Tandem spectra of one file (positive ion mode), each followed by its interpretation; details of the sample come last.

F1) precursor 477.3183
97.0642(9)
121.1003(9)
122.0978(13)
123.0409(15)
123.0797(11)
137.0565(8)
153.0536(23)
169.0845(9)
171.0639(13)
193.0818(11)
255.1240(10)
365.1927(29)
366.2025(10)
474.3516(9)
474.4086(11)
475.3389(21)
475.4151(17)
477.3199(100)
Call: C26H46NaO6+; most likely C26H46O6 as [M+Na]+. No structure assigned. This scan alone may not settle the call. RT = 6.7 min.
Fragment ions: 97.0642 = C6H9O+; 121.1003 = C9H13+; 153.0536 = C8H9O3+; 169.0845 = C9H13O3+; 171.0639 = C8H11O4+; 193.0818 = C9H14NaO3+; 255.1240 = C13H19O5+; 365.1927 = C18H30NaO6+ (C8H16 lost); 477.3199 = precursor

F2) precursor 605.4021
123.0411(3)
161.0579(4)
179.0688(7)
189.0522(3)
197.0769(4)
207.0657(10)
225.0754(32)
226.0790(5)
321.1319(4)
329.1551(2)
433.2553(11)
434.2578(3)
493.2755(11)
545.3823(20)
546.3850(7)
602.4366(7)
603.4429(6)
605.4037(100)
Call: Ion formula probably C33H58NaO8+. RT = 7.1 min.
Fragment ions: 161.0579 = C8H10NaO2+; 189.0522 = C9H10NaO3+; 197.0769 = C8H14NaO4+; 207.0657 = C11H11O4+; 225.0754 = C11H13O5+; 433.2553 = C23H38NaO6+ (C10H20O2 lost); 493.2755 = C25H42NaO8+ (C8H16 lost); 605.4037 = precursor

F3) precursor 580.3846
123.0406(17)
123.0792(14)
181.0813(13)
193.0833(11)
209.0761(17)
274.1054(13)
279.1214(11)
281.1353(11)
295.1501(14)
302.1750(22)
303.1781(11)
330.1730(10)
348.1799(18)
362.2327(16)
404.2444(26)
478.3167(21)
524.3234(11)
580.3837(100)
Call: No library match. Formula: undetermined. Neutral losses: C4H8 to 524.3234. RT = 6.5 min

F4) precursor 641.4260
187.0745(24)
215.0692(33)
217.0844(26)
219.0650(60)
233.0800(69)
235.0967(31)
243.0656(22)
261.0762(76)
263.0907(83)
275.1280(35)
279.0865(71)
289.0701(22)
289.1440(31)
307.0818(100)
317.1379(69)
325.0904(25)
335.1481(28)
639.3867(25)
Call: Ion formula probably C35H61O10+. This ion alone may not settle the call. RT = 6.7 min.
Fragment ions: 187.0745 = C12H11O2+; 215.0692 = C13H11O3+; 217.0844 = C13H13O3+; 219.0650 = C12H11O4+; 233.0800 = C13H13O4+; 235.0967 = C13H15O4+; 243.0656 = C14H11O4+; 261.0762 = C14H13O5+; 263.0907 = C14H15O5+; 275.1280 = C16H19O4+; 279.0865 = C14H15O6+; 289.0701 = C15H13O6+; 289.1440 = C17H21O4+; 307.0818 = C15H15O7+; 317.1379 = C18H21O5+; 325.0904 = C15H17O8+; 335.1481 = C18H23O6+

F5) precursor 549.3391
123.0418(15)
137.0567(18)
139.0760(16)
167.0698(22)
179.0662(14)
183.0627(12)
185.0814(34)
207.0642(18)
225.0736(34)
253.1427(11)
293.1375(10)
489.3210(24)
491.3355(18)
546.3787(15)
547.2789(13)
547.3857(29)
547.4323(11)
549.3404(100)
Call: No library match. Formula: undetermined. RT = 6.5 min

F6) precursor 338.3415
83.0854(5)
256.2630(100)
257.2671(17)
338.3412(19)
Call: [M+H]+ of C22H43NO; probably N-cyclohexylhexadecanamide, CCCCCCCCCCCCCCCC(=O)NC1CCCCC1 or a near isomer. RT = 6.7 min.
Ranked candidates for C22H43NO [M+H]+: N-cyclohexylhexadecanamide, CCCCCCCCCCCCCCCC(=O)NC1CCCCC1, p=0.72; not listed, p=0.28
Fragment ions: 83.0854 = C6H11+; 256.2630 = C16H34NO+ (C6H10 lost); 338.3412 = precursor

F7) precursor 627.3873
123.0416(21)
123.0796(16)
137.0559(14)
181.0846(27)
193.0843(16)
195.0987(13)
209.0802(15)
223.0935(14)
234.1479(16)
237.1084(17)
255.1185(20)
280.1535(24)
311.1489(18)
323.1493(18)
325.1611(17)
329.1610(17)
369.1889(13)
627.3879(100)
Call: Ion formula probably C35H56NaO8+. RT = 6.6 min.
Fragment ions: 181.0846 = C10H13O3+; 195.0987 = C9H16NaO3+; 209.0802 = C11H13O4+; 223.0935 = C10H16NaO4+; 237.1084 = C11H18NaO4+; 255.1185 = C11H20NaO5+; 311.1489 = C16H23O6+; 323.1493 = C17H23O6+; 325.1611 = C15H26NaO6+; 329.1610 = C16H25O7+; 627.3879 = precursor

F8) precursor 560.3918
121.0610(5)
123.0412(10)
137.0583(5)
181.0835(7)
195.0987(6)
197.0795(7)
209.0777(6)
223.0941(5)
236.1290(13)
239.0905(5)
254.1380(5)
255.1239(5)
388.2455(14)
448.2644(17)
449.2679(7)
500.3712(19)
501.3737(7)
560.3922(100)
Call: Ion formula probably C31H55NNaO6+. This scan alone may not settle the call. RT = 6.7 min.
Fragment ions: 121.0610 = C6H10NaO+; 181.0835 = C8H14NaO3+; 195.0987 = C9H16NaO3+; 209.0777 = C9H14NaO4+; 223.0941 = C10H16NaO4+; 236.1290 = C13H18NO3+; 239.0905 = C12H15O5+; 254.1380 = C13H20NO4+; 255.1239 = C13H19O5+; 388.2455 = C21H35NNaO4+ (C10H20O2 lost); 448.2644 = C23H39NNaO6+ (C8H16 lost); 560.3922 = precursor

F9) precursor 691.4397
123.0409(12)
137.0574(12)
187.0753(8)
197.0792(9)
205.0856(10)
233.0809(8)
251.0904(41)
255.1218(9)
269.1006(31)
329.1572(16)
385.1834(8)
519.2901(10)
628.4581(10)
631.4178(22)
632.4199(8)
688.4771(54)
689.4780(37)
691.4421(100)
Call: C37H64NaO10+; most likely C37H64O10 as [M+Na]+. No structure assigned. RT = 7.1 min.
Fragment ions: 187.0753 = C12H11O2+; 205.0856 = C12H13O3+; 233.0809 = C13H13O4+; 251.0904 = C13H15O5+; 255.1218 = C13H19O5+; 519.2901 = C27H44NaO8+ (C10H20O2 lost); 691.4421 = precursor

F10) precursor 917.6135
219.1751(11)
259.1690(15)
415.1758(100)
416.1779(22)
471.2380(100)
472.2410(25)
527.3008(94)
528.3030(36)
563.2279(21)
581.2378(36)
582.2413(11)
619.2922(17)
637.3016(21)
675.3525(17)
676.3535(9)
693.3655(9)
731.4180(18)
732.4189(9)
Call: [M+H]+ of C56H84O10; best candidate, uncertain: CC(C)(C)c1cc(CCC(=O)OCC(CO)(COC(=O)CCc2cc(C(C)(C)C)c(O)c(C(C)(C)C)c2)COC(=O)CCc2cc(C(C)(C)C)c(O)c(C(C)(C)C)c2)cc(C(C)(C)C)c1O. This scan alone may not settle the call. RT = 7.0 min.
Ranked candidates for C56H84O10 [M+H]+: CC(C)(C)c1cc(CCC(=O)OCC(CO)(COC(=O)CCc2cc(C(C)(C)C)c(O)c(C(C)(C)C)c2)COC(=O)CCc2cc(C(C)(C)C)c(O)c(C(C)(C)C)c2)cc(C(C)(C)C)c1O, p=0.68; not listed, p=0.32
Fragment ions: 219.1751 = C15H23O+; 259.1690 = C17H23O2+; 415.1758 = C23H27O7+; 471.2380 = C27H35O7+; 527.3008 = C31H43O7+; 563.2279 = C32H35O9+; 581.2378 = C32H37O10+; 619.2922 = C36H43O9+; 637.3016 = C36H45O10+; 675.3525 = C40H51O9+; 693.3655 = C40H53O10+; 731.4180 = C44H59O9+ (C12H26O lost)

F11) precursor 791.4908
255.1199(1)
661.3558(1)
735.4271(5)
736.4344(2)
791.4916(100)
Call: Ion formula probably C42H72NaO12+. This scan alone may not settle the call. RT = 7.1 min.
Fragment ions: 255.1199 = C11H20NaO5+; 661.3558 = C34H54NaO11+ (C8H18O lost); 735.4271 = C38H64NaO12+ (C4H8 lost); 736.4344 = C38H65NaO12+•; 791.4916 = precursor

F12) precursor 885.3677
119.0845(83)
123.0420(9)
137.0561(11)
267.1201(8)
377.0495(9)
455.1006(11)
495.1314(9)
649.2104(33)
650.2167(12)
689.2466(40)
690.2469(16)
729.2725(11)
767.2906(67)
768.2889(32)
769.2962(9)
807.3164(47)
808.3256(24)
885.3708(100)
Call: [M+H]+ of C53H58O8P2; best candidate, uncertain: CC(C)(c1ccccc1)c1ccc(OP2(=O)OCC3(CO2)COP(=O)(Oc2ccc(C(C)(C)c4ccccc4)cc2C(C)(C)c2ccccc2)OC3)c(C(C)(C)c2ccccc2)c1. RT = 6.7 min.
Ranked candidates for C53H58O8P2 [M+H]+: CC(C)(c1ccccc1)c1ccc(OP2(=O)OCC3(CO2)COP(=O)(Oc2ccc(C(C)(C)c4ccccc4)cc2C(C)(C)c2ccccc2)OC3)c(C(C)(C)c2ccccc2)c1, p=0.52; not listed, p=0.48
Fragment ions: 119.0845 = C9H11+; 267.1201 = C14H19O5+; 729.2725 = C41H47O8P2+ (C12H12 lost); 807.3164 = C47H53O8P2+ (C6H6 lost); 808.3256 = C47H54O8P2+•; 885.3708 = precursor

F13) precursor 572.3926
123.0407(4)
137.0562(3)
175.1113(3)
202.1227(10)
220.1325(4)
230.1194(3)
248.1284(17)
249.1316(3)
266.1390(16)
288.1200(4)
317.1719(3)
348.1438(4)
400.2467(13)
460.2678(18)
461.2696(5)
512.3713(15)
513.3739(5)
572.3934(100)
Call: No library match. Formula: undetermined. Neutral losses: C2H4O2 to 512.3713. RT = 6.8 min

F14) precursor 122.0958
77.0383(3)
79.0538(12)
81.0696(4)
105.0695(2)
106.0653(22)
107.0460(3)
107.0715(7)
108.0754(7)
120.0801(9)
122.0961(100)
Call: C8H12N+; most likely C8H11N as [M+H]+. No structure assigned. RT = 6.3 min.
Ranked candidates for C8H11N [M+H]+: 2,4,6-Trimethylpyridine, Cc1cc(C)nc(C)c1, p=0.21; 3,5-Xylidine, Cc1cc(C)cc(N)c1, p=0.04; 2,3-Xylidine, Cc1cccc(N)c1C, p=0.03; 2,4-Dimethylaniline, Cc1ccc(N)c(C)c1, p=0.03; not listed, p=0.69
Fragment ions: 77.0383 = C6H5+ (C2H7N lost); 79.0538 = C6H7+ (C2H5N lost); 81.0696 = C6H9+ (C2H3N lost); 105.0695 = C8H9+ (NH3 lost); 106.0653 = C7H8N+ (CH4 lost); 122.0961 = precursor

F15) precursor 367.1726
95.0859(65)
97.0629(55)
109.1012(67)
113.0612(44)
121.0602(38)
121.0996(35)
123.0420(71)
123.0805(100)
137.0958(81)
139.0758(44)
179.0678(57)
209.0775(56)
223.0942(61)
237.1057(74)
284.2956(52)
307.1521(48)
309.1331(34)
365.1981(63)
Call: Ion formula probably C19H27O7+. This scan alone may not settle the call. Some main peaks are unassigned, so the spectrum may be mixed. RT = 6.1 min

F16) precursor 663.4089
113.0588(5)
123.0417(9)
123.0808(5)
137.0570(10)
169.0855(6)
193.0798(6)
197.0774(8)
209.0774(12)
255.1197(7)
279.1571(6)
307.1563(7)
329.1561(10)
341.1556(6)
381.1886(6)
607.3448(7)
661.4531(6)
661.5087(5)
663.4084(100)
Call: C35H60NaO10+; most likely C35H60O10 as [M+Na]+. No structure assigned. This scan alone may not settle the call. RT = 6.8 min.
Fragment ions: 113.0588 = C6H9O2+; 169.0855 = C9H13O3+; 197.0774 = C8H14NaO4+; 209.0774 = C9H14NaO4+; 255.1197 = C11H20NaO5+; 329.1561 = C14H26NaO7+; 341.1556 = C15H26NaO7+; 607.3448 = C31H52NaO10+ (C4H8 lost); 663.4084 = precursor

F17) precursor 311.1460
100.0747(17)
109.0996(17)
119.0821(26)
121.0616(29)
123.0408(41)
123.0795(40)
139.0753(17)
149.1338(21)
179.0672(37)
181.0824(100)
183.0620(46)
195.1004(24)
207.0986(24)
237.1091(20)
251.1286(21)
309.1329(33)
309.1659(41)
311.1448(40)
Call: Ion formula probably C14H24NaO6+. This scan alone may not settle the call. RT = 6.9 min.
Fragment ions: 121.0616 = C6H10NaO+ (C8H14O5 lost); 139.0753 = C8H11O2+ (C6H13NaO4 lost); 179.0672 = C8H12NaO3+ (C6H12O3 lost); 181.0824 = C8H14NaO3+ (C6H10O3 lost); 183.0620 = C7H12NaO4+ (C7H12O2 lost); 195.1004 = C11H15O3+ (C3H9NaO3 lost); 207.0986 = C10H16NaO3+ (C4H8O3 lost); 237.1091 = C11H18NaO4+ (C3H6O2 lost); 251.1286 = C14H19O4+ (H5NaO2 lost); 311.1448 = precursor

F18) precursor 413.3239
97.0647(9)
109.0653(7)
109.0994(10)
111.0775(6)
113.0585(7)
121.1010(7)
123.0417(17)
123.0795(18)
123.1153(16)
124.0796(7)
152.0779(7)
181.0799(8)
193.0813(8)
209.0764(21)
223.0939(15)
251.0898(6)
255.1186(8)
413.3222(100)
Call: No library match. Formula: undetermined. Low-mass fragments fit 121.1010 C9H13+, 109.0653 C7H9O+. RT = 6.1 min

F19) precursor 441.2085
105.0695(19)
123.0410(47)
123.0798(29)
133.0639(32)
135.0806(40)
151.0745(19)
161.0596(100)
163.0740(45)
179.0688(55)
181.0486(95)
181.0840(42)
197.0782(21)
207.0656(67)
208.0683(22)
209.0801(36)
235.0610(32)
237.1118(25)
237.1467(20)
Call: C20H34NaO9+; most likely C20H34O9 as [M+Na]+. No structure assigned. This scan alone may not settle the call. RT = 6.4 min.
Fragment ions: 105.0695 = C8H9+; 133.0639 = C9H9O+; 135.0806 = C9H11O+; 151.0745 = C9H11O2+; 161.0596 = C10H9O2+; 163.0740 = C10H11O2+; 181.0486 = C9H9O4+; 181.0840 = C8H14NaO3+; 197.0782 = C8H14NaO4+; 207.0656 = C11H11O4+; 209.0801 = C11H13O4+; 235.0610 = C12H11O5+; 237.1118 = C13H17O4+

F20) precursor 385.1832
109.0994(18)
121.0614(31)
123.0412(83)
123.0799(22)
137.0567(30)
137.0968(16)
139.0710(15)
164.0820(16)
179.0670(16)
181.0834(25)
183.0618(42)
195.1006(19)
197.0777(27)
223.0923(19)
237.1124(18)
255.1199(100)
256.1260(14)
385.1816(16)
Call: Ion formula probably C17H30NaO8+. RT = 6.7 min.
Fragment ions: 121.0614 = C6H10NaO+; 137.0968 = C9H13O+; 164.0820 = C10H12O2+•; 179.0670 = C8H12NaO3+; 181.0834 = C8H14NaO3+; 183.0618 = C7H12NaO4+; 195.1006 = C11H15O3+ (C6H15NaO5 lost); 197.0777 = C8H14NaO4+ (C9H16O4 lost); 223.0923 = C10H16NaO4+ (C7H14O4 lost); 255.1199 = C11H20NaO5+ (C6H10O3 lost); 385.1816 = precursor

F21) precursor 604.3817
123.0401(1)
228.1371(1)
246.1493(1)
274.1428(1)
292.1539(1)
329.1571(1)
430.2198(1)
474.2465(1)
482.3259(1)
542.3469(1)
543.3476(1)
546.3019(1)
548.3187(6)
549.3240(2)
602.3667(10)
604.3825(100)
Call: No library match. Candidate ion formulas, none certain: C32H55NNaO8+, score 0.11. Neutral losses: C4H8 to 548.3187. RT = 6.3 min

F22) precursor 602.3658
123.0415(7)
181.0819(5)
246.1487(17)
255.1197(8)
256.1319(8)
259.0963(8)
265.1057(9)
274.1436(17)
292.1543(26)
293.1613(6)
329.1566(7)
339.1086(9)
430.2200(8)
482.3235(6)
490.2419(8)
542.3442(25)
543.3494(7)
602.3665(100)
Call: Ion formula probably C32H53NNaO8+. RT = 6.2 min.
Fragment ions: 181.0819 = C8H14NaO3+; 246.1487 = C15H20NO2+; 255.1197 = C11H20NaO5+; 259.0963 = C15H15O4+; 274.1436 = C16H20NO3+; 292.1543 = C16H22NO4+; 339.1086 = C16H19O8+; 430.2200 = C22H33NNaO6+ (C10H20O2 lost); 490.2419 = C24H37NNaO8+ (C8H16 lost); 542.3442 = C30H49NNaO6+ (C2H4O2 lost); 602.3665 = precursor

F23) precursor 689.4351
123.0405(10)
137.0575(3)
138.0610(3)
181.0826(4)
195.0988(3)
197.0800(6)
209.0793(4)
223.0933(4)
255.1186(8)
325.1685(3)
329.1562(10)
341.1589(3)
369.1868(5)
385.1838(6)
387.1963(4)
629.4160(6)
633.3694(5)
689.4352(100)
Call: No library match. Candidate ion formulas, none certain: C34H67NaO10P+, score 0.23. Neutral losses: C4H8 to 633.3694, C2H4O2 to 629.4160. RT = 6.3 min

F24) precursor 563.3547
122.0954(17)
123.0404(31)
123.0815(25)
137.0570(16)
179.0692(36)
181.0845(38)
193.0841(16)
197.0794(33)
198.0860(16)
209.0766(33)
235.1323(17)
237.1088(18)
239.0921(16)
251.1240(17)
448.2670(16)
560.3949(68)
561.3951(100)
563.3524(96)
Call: Ion formula probably C30H52NaO8+. This scan alone may not settle the call. RT = 6.7 min.
Fragment ions: 179.0692 = C10H11O3+; 209.0766 = C9H14NaO4+; 235.1323 = C14H19O3+; 237.1088 = C11H18NaO4+; 239.0921 = C12H15O5+; 251.1240 = C12H20NaO4+; 563.3524 = precursor

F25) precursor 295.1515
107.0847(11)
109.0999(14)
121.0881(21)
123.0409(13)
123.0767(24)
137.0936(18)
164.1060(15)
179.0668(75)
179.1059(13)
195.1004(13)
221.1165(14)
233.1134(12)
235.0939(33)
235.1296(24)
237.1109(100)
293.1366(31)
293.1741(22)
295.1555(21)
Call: Ion formula probably C14H24NaO5+. This scan alone may not settle the call. RT = 6.8 min.
Ranked candidates for C14H24O5 [M+Na]+: 1,2-bis[(4S)-2,2-dimethyl-1,3-dioxolan-4-yl]but-3-en-2-ol, C=CC(O)(CC1COC(C)(C)O1)C1COC(C)(C)O1, p=0.12; not listed, p=0.88
Fragment ions: 107.0847 = C8H11+ (C6H13NaO5 lost); 109.0999 = C8H13+ (C6H11NaO5 lost); 137.0936 = C7H14NaO+ (C7H10O4 lost); 179.0668 = C8H12NaO3+ (C6H12O2 lost); 179.1059 = C11H15O2+ (C3H9NaO3 lost); 195.1004 = C11H15O3+ (C3H9NaO2 lost); 221.1165 = C13H17O3+ (CH7NaO2 lost); 233.1134 = C12H18NaO3+ (C2H6O2 lost); 235.0939 = C11H16NaO4+ (C3H8O lost); 235.1296 = C12H20NaO3+ (C2H4O2 lost)

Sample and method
Organism: Westerdykella centenaria
Acquired on: impact HD
Preparation in this study: Fungi grown on Cheerios-based solid medium, extracted, and analysed by LC-MS/MS on a Bruker impact HD QTOF.
Run details: material: fungal culture extract; medium: Cheerios-based medium
Project: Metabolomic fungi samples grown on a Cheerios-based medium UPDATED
